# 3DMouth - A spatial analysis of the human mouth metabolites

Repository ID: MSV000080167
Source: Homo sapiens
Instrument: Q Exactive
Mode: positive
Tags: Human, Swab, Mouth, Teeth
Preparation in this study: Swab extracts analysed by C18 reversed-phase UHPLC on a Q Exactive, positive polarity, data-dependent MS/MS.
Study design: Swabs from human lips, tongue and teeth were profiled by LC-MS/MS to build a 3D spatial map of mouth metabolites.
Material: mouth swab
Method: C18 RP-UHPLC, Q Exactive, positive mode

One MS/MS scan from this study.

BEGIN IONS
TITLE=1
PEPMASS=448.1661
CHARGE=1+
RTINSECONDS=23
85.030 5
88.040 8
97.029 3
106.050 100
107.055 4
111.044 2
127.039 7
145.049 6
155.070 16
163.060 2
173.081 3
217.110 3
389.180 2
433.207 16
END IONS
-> Ranked ion formulas (unconfirmed): C15H30NO14+ (score 0.73, explains 72%). If C15H30NO14+: fragment formulas: 145.049 C6H9O4+, 127.039 C6H7O3+.
